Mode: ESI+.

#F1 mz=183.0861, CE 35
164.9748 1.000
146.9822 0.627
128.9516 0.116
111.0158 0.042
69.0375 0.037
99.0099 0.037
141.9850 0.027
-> Tentative composition C6H15O6+. A better scan would help confirm this. Some main peaks are unassigned, so the spectrum may be mixed. It comes off at 3885 s.

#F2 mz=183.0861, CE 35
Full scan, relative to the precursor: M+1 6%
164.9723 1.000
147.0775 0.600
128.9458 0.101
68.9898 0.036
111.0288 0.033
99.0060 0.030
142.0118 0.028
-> Tentative composition C6H15O6+. Some main peaks are unassigned, so the spectrum may be mixed. It comes off at 3893 s.

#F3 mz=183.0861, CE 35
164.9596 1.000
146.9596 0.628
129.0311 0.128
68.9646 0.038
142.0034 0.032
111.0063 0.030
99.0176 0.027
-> Tentative composition C6H15O6+. Some main peaks are unassigned, so the spectrum may be mixed. It comes off at 3919 s.

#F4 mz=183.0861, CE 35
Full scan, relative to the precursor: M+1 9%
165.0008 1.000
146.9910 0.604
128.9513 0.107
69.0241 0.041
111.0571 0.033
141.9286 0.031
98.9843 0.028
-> Tentative composition C6H15O6+. A better scan would help confirm this. Some main peaks are unassigned, so the spectrum may be mixed. It comes off at 3953 s.

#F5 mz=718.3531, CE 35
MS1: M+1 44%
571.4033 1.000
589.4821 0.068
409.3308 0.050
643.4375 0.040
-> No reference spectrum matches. Candidate ion formulas, none certain: C39H53NNaO10+ (62% of fragment height). It comes off at 3973 s.

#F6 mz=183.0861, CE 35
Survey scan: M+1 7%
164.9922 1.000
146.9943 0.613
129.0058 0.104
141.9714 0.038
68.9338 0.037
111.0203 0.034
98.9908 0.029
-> Tentative composition C6H15O6+. A better scan would help confirm this. Some main peaks are unassigned, so the spectrum may be mixed. It comes off at 3988 s.

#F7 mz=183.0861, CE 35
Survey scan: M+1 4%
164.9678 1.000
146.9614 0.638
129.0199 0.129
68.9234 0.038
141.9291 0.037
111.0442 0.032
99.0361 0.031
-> Tentative composition C6H15O6+. Some main peaks are unassigned, so the spectrum may be mixed. It comes off at 3999 s.

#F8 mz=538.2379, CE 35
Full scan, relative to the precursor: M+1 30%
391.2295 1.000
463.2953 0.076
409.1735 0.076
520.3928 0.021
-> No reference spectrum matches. Candidate ion formulas, none certain: C21H42NNaO11P+ (79% of fragment height). If right, neutral C21H42NO11P, [M+Na]+. It comes off at 4004 s.

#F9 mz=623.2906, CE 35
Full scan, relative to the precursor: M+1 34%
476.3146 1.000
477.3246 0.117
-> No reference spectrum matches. Candidate ion formulas, none certain: C36H42F3N2O2S+ (93% of fragment height). It comes off at 4059 s.

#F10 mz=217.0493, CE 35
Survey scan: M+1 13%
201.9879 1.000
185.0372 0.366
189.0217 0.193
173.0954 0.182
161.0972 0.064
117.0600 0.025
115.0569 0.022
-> Composition C12H9O4+; not identified further. A better scan would help confirm this. Some main peaks are unassigned, so the spectrum may be mixed. It comes off at 4059 s.

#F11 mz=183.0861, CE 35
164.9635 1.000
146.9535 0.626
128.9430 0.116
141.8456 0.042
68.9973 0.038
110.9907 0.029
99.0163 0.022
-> Tentative composition C6H15O6+. Some main peaks are unassigned, so the spectrum may be mixed. It comes off at 4069 s.

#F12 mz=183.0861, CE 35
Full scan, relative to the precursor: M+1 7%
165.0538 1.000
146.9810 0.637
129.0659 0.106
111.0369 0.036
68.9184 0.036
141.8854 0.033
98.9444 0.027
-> Tentative composition C6H15O6+. A better scan would help confirm this. Some main peaks are unassigned, so the spectrum may be mixed. It comes off at 4101 s.

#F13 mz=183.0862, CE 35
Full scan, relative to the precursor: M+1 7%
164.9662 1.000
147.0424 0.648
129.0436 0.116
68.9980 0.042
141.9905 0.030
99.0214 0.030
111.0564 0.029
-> Tentative composition C6H15O6+. A better scan would help confirm this. Some main peaks are unassigned, so the spectrum may be mixed. It comes off at 4107 s.

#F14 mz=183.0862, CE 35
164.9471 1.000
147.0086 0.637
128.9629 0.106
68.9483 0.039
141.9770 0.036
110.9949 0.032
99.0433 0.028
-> Tentative composition C6H15O6+. A better scan would help confirm this. Some main peaks are unassigned, so the spectrum may be mixed. It comes off at 4154 s.

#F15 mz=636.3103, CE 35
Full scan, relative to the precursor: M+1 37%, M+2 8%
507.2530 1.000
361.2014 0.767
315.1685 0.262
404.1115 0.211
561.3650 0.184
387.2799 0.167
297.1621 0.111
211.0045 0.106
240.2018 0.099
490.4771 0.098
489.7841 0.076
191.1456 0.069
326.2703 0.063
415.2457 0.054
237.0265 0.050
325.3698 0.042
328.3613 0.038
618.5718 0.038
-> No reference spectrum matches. Candidate ion formulas, none certain: C35H46N3O6S+ (71% of fragment height). It comes off at 4174 s.

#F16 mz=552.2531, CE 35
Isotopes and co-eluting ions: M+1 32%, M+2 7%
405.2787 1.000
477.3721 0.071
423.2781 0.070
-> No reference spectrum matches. Candidate ion formulas, none certain: C30H38N3O5S+ (74% of fragment height). It comes off at 4196 s.

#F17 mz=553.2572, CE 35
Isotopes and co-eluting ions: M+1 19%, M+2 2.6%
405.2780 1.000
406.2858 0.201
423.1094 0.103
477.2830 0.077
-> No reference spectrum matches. No confident formula. It comes off at 4220 s.

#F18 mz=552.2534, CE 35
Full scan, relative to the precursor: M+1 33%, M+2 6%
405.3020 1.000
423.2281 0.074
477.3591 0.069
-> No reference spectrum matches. Candidate ion formulas, none certain: C22H44NNaO11P+ (77% of fragment height). It comes off at 4228 s.

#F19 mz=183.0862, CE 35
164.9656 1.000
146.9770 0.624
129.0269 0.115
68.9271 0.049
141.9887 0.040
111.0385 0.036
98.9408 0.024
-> Tentative composition C6H15O6+. A better scan would help confirm this. Some main peaks are unassigned, so the spectrum may be mixed. It comes off at 4233 s.

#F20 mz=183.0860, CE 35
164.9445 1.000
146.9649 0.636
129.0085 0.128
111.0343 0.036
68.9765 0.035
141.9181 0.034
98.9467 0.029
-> Tentative composition C6H15O6+. A better scan would help confirm this. Some main peaks are unassigned, so the spectrum may be mixed. It comes off at 4238 s.

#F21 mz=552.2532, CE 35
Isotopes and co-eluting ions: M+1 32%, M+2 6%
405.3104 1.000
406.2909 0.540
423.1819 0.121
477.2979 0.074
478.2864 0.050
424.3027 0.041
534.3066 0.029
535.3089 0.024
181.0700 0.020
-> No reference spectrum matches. Candidate ion formulas, none certain: C22H44NNaO11P+ (77% of fragment height). It comes off at 4244 s.

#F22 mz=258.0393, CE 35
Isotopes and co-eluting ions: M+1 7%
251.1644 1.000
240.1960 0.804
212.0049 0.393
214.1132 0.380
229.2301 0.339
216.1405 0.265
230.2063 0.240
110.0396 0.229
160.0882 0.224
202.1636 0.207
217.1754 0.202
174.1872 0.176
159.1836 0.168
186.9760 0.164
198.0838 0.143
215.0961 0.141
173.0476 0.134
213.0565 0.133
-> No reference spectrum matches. No confident formula. It comes off at 4268 s.

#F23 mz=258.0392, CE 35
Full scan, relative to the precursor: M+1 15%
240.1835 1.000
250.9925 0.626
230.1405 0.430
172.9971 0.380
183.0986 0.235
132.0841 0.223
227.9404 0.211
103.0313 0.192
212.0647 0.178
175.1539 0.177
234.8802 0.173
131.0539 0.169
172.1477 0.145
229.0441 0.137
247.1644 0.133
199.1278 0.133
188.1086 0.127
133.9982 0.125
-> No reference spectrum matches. No confident formula. It comes off at 4271 s.

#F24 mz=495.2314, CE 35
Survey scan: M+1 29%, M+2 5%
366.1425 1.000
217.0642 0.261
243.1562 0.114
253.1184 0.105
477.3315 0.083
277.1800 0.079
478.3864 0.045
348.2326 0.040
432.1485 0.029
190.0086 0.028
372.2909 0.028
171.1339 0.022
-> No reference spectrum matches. Candidate ion formulas, none certain: C22H36N2NaO9+ (73% of fragment height). It comes off at 4278 s.

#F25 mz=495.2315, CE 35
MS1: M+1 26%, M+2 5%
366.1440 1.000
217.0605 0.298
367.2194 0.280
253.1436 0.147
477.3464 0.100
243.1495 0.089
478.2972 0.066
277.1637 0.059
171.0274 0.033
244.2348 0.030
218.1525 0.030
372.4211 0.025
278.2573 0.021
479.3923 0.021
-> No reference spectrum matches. Candidate ion formulas, none certain: C22H36N2NaO9+ (68% of fragment height). It comes off at 4283 s.

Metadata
Listed for the study as a whole: Petroselinum crispum, blank sample
Mass spectrometer: LTQ-FT (Thermo Fisher Scientific)
Run details: organism: Petroselinum crispum; treatment: cultivation shelf grown, 34S labeled; cultivar: Paramount
Data set: LC-MS analysis of parsley
